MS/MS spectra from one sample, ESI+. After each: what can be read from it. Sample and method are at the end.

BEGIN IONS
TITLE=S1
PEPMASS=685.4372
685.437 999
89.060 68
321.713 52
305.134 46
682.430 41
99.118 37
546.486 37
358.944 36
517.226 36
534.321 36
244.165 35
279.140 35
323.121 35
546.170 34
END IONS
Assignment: Ion formula probably C42H63NaO4P+. Another ion of the same compound would help confirm this. Observed at 654 s.

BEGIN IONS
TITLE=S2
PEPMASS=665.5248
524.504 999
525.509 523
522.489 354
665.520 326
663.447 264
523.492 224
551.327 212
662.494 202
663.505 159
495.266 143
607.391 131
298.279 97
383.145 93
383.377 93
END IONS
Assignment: Losses from the precursor: C2H8NO4P to 524.504. The ion is C35H74N2O7P+. Class: Organic phosphoric acids and derivatives. A better scan would help confirm this. Observed at 654 s.

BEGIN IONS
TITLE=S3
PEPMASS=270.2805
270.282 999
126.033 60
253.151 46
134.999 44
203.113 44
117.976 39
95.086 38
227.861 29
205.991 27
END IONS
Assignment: Ion formula probably C17H36NO+. A better scan would help confirm this. Observed at 656 s.

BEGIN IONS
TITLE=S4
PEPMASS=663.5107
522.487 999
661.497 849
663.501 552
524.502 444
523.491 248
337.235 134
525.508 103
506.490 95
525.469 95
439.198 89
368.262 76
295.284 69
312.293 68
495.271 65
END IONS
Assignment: Losses from the precursor: C2H8NO4P to 522.487. No confident formula. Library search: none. Observed at 660 s.

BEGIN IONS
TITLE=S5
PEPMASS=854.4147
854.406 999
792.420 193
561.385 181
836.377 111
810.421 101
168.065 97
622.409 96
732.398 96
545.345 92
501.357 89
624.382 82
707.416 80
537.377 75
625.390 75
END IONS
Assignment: Losses from the precursor: CO2 to 810.421. No confident formula. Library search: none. Observed at 662 s.

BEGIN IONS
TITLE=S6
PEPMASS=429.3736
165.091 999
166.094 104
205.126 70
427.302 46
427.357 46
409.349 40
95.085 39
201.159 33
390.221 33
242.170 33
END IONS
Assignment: The ion is C29H49O2+. A better scan would help confirm this. Observed at 666 s.

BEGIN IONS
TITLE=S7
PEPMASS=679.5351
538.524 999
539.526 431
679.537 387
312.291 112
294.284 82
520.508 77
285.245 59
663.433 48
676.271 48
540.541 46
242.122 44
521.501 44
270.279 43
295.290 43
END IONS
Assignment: Likely the lipid PE-Cer 34:0;O3 (C36H75N2O7P, [M+H]+). A better scan would help confirm this. Observed at 670 s.

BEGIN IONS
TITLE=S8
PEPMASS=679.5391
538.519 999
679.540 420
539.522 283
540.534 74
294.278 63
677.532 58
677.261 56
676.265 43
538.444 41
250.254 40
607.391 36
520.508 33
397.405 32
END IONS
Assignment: Losses from the precursor: C2H8NO4P to 538.519. Tentatively the lipid PE-Cer 34:0;O3 (C36H75N2O7P, [M+H]+). A better scan would help confirm this. Observed at 671 s.

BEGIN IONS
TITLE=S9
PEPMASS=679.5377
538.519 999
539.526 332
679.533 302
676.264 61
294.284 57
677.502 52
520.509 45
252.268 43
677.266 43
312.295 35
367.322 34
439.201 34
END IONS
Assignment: Losses from the precursor: C2H8NO4P to 538.519. Tentatively the lipid PE-Cer 34:0;O3 (C36H75N2O7P, [M+H]+). Observed at 672 s.

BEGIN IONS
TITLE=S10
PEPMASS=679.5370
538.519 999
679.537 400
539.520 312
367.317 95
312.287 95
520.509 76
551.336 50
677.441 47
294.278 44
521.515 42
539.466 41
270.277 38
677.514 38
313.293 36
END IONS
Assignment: Losses from the precursor: C2H8NO4P to 538.519. Ion formula probably C36H76N2O7P+. Observed at 673 s.

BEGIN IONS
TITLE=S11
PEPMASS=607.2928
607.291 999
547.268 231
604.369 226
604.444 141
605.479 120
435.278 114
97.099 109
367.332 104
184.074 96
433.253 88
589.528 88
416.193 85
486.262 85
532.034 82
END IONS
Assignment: Losses from the precursor: C2H4O2 to 547.268. No confident formula. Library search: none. Observed at 674 s.

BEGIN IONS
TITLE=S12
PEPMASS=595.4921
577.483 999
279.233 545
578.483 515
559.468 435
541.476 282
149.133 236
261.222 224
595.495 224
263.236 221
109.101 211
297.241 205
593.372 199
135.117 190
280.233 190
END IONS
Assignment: Losses from the precursor: H2O to 577.483, 2 H2O to 559.468. Ion formula probably C36H67O6+. Observed at 676 s.

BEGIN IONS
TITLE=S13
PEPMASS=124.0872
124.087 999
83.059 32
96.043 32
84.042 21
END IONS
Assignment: The ion is C6H10N3+. A better scan would help confirm this. Observed at 679 s.

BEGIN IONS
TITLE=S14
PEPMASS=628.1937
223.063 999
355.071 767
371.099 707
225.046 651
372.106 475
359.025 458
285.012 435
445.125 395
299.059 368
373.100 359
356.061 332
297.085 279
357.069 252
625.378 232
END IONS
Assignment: Likely siloxane background ion. Observed at 682 s.

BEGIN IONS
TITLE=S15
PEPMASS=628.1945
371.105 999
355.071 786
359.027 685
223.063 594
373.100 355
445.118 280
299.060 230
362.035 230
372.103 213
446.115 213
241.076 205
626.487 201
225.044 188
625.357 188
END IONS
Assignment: Ion formula probably C27H34NO16+. A better scan would help confirm this. Observed at 684 s.

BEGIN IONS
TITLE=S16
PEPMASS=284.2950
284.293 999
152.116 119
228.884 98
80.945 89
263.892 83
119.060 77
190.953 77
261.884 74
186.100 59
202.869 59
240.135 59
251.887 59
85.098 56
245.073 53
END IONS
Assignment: Ion formula probably C18H38NO+. A better scan would help confirm this. Observed at 685 s.

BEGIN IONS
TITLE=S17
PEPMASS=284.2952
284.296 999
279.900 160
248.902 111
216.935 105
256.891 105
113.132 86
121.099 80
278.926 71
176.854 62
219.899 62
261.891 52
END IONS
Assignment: Ion formula probably C18H38NO+. Observed at 687 s.

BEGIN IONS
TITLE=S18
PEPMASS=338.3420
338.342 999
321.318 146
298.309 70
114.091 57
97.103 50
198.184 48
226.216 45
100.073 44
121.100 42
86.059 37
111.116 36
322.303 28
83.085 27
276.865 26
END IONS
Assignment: Losses from the precursor: NH3 to 321.318. Likely the lipid FA 22:1 amide (C22H43NO, [M+H]+). Observed at 687 s.

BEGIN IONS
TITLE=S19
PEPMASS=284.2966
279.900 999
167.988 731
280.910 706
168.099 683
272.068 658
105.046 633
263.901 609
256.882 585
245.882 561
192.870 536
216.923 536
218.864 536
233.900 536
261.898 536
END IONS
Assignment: Ion formula probably C18H38NO+. A better scan would help confirm this. Observed at 688 s.

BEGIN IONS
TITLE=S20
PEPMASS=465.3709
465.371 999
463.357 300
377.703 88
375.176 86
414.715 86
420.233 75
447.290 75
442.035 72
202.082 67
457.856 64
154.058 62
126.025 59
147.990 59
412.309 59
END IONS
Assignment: No confident formula. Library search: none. Observed at 688 s.

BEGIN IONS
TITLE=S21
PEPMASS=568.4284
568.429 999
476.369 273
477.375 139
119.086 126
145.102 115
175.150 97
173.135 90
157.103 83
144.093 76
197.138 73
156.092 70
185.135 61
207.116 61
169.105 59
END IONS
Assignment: No confident formula. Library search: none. Observed at 689 s.

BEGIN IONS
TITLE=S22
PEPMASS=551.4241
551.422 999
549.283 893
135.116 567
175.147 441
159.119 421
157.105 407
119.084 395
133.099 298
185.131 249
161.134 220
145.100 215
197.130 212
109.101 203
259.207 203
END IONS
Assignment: Ion formula probably C40H55O+. Observed at 691 s.

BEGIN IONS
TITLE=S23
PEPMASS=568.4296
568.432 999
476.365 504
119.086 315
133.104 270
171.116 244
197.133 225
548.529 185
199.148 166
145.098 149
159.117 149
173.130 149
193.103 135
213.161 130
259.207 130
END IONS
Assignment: By mass alone: 119.086 C9H11+. No confident formula. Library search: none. Observed at 691 s.

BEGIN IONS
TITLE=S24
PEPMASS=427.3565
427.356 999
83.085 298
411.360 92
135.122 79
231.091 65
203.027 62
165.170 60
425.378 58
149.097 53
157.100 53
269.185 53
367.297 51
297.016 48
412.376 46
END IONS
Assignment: Ion formula probably C29H47O2+. Observed at 692 s.

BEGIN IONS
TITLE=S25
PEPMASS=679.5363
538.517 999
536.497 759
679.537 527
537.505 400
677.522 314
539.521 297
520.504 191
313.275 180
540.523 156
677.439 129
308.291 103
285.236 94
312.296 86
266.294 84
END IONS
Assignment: Losses from the precursor: C2H8NO4P to 538.517. Likely the lipid PE-Cer 34:0;O3 (C36H75N2O7P, [M+H]+). A better scan would help confirm this. Observed at 694 s.

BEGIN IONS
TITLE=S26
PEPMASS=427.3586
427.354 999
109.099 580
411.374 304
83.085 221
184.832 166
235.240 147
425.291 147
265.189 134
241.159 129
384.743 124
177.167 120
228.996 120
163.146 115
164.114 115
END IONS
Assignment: The ion is C29H47O2+. A better scan would help confirm this. Some main peaks are unassigned, so the spectrum may be mixed. Observed at 694 s.

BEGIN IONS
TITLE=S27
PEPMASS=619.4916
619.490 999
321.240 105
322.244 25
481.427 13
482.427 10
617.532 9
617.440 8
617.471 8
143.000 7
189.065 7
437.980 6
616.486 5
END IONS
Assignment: Ion formula probably C38H67O6+. A better scan would help confirm this. Observed at 696 s.

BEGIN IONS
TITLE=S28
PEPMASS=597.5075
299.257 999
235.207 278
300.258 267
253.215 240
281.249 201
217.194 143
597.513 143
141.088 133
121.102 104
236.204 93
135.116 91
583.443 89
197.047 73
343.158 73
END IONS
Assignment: Ion formula probably C36H69O6+. A better scan would help confirm this. Observed at 696 s.

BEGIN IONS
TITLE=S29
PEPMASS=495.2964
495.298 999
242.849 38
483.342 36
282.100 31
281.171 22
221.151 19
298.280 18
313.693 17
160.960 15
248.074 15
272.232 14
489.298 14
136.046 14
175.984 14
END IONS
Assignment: The ion is C29H45NaO3P+. Another ion of the same compound would help confirm this. Observed at 698 s.

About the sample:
Organism: Mus musculus
Acquired on: maXis
Study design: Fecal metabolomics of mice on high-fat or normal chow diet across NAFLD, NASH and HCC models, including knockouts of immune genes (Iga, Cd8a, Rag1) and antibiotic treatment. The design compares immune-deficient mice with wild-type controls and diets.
Sample metadata: health: NASH, HCC; time: 6 months; antibiotics: none; extract: ethanol-water (9:1); treatment: normal chow diet; strain: C57Bl/6; method: reverse phase C18, ESI positive, maXis Impact HD; material: feces
Study: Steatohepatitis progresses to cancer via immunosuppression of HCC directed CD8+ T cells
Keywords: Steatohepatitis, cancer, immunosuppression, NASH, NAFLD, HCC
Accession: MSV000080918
